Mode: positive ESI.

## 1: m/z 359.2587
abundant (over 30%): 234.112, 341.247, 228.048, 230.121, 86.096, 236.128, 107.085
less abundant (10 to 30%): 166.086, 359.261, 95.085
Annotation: Losses from the precursor: H2O to 341.247. Small ions: 107.085 C8H11+, 95.085 C7H11+, 86.096 C5H12N+. Observed at 3.5 min.

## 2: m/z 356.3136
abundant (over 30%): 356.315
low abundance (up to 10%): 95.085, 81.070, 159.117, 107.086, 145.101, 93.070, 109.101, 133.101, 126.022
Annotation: Ion formula probably C21H42NO3+. Observed at 3.5 min.
Peak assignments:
- 81.070 C6H9+
- 93.070 C7H9+
- 95.085 C7H11+
- 107.086 C8H11+
- 109.101 C8H13+
- 133.101 C10H13+
- 145.101 C11H13+
- 159.117 C12H15+
- 356.315 C21H42NO3+ precursor

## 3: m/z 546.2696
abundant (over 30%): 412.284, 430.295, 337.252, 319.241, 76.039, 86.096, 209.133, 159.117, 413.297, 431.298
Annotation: Likely formula C26H43NO9S ([M+H]+, ion C26H44NO9S+). Likely class: Steroids and steroid derivatives. Observed at 3.5 min.
Peak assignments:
- 76.039 C2H6NO2+
- 86.096 C5H12N+
- 159.117 C12H15+
- 209.133 C16H17+
- 319.241 C24H31+
- 337.252 C24H33O+
- 412.284 C23H40O6+•
- 430.295 C23H44NO4S+
Candidates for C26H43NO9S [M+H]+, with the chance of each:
- CC(CCC(=O)NCC(=O)O)C1CCC2C3C(O)CC4CC(OS(=O)(=O)O)CCC4(C)C3CC(O)C12C 8%
- CC(CCC(=O)NCC(=O)O)C1CCC2C3C(OS(=O)(=O)O)CC4CC(O)CCC4(C)C3CC(O)C12C 4%
- other 88%

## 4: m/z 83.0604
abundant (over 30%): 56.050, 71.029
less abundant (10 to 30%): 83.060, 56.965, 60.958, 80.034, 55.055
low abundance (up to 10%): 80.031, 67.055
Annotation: Ion formula C4H7N2+; adduct and structure open. This scan alone may not settle the call. Observed at 3.6 min.

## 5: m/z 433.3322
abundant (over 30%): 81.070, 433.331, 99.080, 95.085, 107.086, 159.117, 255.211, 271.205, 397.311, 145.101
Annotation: Losses from the precursor: 2 H2O to 397.311. Small ions: 159.117 C12H15+, 145.101 C11H13+, 107.086 C8H11+, 95.085 C7H11+, 81.070 C6H9+. Observed at 3.6 min.

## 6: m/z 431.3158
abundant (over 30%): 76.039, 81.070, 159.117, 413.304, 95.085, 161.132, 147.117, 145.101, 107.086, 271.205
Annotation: Losses from the precursor: H2O to 413.304. Small ions: 161.132 C12H17+, 159.117 C12H15+, 147.117 C11H15+, 145.101 C11H13+, 107.086 C8H11+, 95.085 C7H11+, 81.070 C6H9+, 76.039 C2H6NO2+. Observed at 3.6 min.

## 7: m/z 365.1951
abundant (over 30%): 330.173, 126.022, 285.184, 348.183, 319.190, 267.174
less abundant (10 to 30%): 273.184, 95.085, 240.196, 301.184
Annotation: Ion formula probably C20H29O6+. Observed at 3.6 min.
Peak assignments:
- 95.085 C7H11+
- 267.174 C19H23O+ (loss of CH6O5)
- 273.184 C18H25O2+ (loss of C2H4O4)
- 285.184 C19H25O2+ (loss of CH4O4)
- 319.190 C19H27O4+ (loss of CH2O2)

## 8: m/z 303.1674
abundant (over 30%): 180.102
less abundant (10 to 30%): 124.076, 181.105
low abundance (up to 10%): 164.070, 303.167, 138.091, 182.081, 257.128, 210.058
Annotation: Ion formula probably C17H23N2O3+. Observed at 3.6 min.
Peak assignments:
- 124.076 C7H10NO+
- 164.070 C9H10NO2+
- 180.102 C10H14NO2+
- 303.167 C17H23N2O3+ precursor

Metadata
Species: Mus musculus
Instrument: Q-Exactive
Preparation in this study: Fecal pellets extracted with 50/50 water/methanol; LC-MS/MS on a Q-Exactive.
Latitude and longitude as deposited: 32.84 N, 117.26 W
Material: feces
Setting: On counter
Extract: 50/50 water/methanol
Medium: high-fat diet
Time: collection 5
Genotype: LDLR knockout
Treatment: room air control
Dose: 6 weeks
Cage: 7
Title: Mouse Fecal Metabolites
Accession: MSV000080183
